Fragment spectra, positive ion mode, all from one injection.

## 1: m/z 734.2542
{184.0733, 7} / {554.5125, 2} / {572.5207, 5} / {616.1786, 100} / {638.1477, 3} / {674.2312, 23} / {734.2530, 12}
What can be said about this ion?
Precursor loses C2H4O2 to 674.2312. Candidate ion formulas, none certain: C31H44NO19+ (score 0.08, explains 77%). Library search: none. Retention time: 339 s.

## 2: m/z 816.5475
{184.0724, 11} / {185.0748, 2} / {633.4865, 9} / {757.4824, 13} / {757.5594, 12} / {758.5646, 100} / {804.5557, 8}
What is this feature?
Ion formula probably C45H80NNaO8P+. A better scan would help confirm this. Retention time: 359 s.

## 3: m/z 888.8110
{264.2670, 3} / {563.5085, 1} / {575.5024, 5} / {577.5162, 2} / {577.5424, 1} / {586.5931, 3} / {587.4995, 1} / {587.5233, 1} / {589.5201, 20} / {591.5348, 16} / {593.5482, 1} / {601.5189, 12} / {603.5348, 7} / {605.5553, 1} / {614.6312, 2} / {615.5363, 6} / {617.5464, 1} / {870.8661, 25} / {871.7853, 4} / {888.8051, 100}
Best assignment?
Composition C56H106NO6+; not identified further. Estimated probability 0.99. Retention time: 638 s.
Peak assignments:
- m/z 264.2670 C18H34N+
- m/z 575.5024 C37H67O4+
- m/z 577.5162 C37H69O4+
- m/z 586.5931 C40H76NO+
- m/z 587.4995 C38H67O4+
- m/z 589.5201 C38H69O4+
- m/z 591.5348 C38H71O4+
- m/z 601.5189 C39H69O4+
- m/z 603.5348 C39H71O4+
- m/z 615.5363 C40H71O4+
- m/z 888.8051 precursor

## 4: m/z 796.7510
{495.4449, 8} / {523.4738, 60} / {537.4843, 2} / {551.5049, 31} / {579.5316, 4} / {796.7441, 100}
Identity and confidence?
Ion formula probably C49H98NO6+. Retention time: 623 s.
Peak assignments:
- m/z 495.4449 C31H59O4+
- m/z 523.4738 C33H63O4+
- m/z 551.5049 C35H67O4+
- m/z 579.5316 C37H71O4+
- m/z 796.7441 precursor

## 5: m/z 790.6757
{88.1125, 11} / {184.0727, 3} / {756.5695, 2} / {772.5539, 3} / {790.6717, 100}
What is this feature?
Ion formula probably C45H93NO7P+. Likely class: Glycerophospholipids. Estimated probability 0.68. Retention time: 546 s.
Peak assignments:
- m/z 88.1125 C5H14N+
- m/z 184.0727 C5H15NO4P+
- m/z 790.6717 precursor

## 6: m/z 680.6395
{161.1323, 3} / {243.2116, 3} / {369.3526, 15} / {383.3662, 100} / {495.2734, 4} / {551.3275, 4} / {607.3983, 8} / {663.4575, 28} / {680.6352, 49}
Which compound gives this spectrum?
Likely SE 28:1/18:2, CCCCCC=CCC=CCCCCCCCC(=O)OC1CCC2(C)C(=CCC3C2CCC2(C)C(C(C)CCC(C)C(C)C)CCC32)C1 or a close isomer (C46H78O2, [M+NH4]+). Estimated probability 0.81. Retention time: 657 s.
Structure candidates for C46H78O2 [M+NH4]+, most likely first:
- SE 28:1/18:2, CCCCCC=CCC=CCCCCCCCC(=O)OC1CCC2(C)C(=CCC3C2CCC2(C)C(C(C)CCC(C)C(C)C)CCC32)C1 (46%)
- CCCCCC=CCC=CCCCCCCCC(=O)OC1CCC2(C)C(=CCC3(C)C2CCC2(C)C(C(C)CCCC(C)C)CCC23)C1 (12%)
- CCCCCC=CCC=CCCCCCCCC(=O)OC1CCC2(C)C(=CCC3C2CCC2(C)C(C(C)CCCCC(C)C)CCC32)C1 (4%)
- other (38%)
Peak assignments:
- m/z 369.3526 C27H45+
- m/z 383.3662 C28H47+
- m/z 680.6352 precursor

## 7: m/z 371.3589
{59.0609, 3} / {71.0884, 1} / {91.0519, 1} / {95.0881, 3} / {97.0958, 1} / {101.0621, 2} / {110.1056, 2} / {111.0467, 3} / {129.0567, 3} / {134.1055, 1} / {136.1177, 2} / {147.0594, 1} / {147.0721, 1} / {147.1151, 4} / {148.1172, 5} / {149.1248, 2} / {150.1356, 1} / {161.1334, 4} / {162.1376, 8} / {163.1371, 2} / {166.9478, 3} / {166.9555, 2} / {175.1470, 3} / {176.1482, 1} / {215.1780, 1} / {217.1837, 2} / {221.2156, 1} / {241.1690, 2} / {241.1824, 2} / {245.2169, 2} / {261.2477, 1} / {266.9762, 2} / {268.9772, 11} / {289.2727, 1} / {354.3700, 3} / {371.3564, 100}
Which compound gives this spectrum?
Small ions: 161.1334 C12H17+, 59.0609 C2H7N2+. Formula: undetermined. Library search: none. Retention time: 515 s.

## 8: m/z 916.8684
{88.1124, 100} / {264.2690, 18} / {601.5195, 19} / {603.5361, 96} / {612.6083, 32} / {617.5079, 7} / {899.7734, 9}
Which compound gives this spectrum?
Ion formula probably C59H114NO5+. Estimated probability 0.70. Retention time: 613 s.
Peak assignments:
- m/z 264.2690 C18H34N+
- m/z 603.5361 C39H71O4+
- m/z 612.6083 C42H78NO+

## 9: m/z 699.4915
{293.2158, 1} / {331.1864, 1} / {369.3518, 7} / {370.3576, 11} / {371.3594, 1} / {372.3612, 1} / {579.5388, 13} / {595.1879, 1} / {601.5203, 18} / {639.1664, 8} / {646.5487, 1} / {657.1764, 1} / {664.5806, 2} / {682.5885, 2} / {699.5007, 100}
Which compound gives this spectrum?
Likely the lipid PA 34:0 (C37H73O8P, [M+Na]+). A better scan would help confirm this. Estimated probability 0.76. Retention time: 533 s.
Peak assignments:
- m/z 601.5203 C37H70NaO4+ (H3PO4 lost)
- m/z 699.5007 precursor

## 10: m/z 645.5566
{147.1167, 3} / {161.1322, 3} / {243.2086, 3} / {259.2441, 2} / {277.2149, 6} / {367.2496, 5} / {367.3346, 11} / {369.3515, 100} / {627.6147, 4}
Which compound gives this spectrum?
Tentatively the lipid CE 18:4 (C45H72O2, [M+H]+). Estimated probability 0.60. Retention time: 549 s.
Peak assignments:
- m/z 277.2149 C18H29O2+
- m/z 367.3346 C27H43+
- m/z 369.3515 C27H45+

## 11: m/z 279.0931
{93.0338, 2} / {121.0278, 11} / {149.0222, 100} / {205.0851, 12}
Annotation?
Candidate ion formulas, none certain: C12H15N4O2S+ (score 0.18, explains 87%). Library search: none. Retention time: 600 s.

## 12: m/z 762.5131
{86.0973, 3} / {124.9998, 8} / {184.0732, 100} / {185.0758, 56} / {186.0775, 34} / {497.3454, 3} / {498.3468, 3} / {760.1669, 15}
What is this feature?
Ion formula probably C41H74NNaO8P+. Estimated probability 0.78. Retention time: 402 s.
Peak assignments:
- m/z 186.0775 C8H12NO4+

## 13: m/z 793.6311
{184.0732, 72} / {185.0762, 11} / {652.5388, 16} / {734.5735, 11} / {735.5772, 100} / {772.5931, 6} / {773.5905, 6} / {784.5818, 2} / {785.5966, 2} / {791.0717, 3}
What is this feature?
Tentatively the lipid SM 41:5;O2 (C46H85N2O6P, [M+H]+). Estimated probability 0.65. Retention time: 395 s.
Peak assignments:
- m/z 184.0732 C5H15NO4P+
- m/z 735.5772 C43H80N2O5P+ (C3H6O lost)

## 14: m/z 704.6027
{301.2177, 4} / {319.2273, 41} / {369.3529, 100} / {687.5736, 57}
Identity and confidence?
Likely the lipid CE 20:5;O (C47H74O3, [M+NH4]+). Estimated probability 0.88. Retention time: 568 s.
Peak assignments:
- m/z 301.2177 C20H29O2+
- m/z 319.2273 C20H31O3+
- m/z 369.3529 C27H45+
- m/z 687.5736 C47H75O3+ (NH3 lost)

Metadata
Sample origin: Mus musculus
Study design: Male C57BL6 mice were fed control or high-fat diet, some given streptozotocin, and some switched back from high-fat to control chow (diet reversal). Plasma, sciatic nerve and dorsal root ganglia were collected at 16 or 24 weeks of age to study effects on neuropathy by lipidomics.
Treatment: high-fat diet
Material: plasma
Time: 24 weeks of age
Strain: C57BL/6
Dataset: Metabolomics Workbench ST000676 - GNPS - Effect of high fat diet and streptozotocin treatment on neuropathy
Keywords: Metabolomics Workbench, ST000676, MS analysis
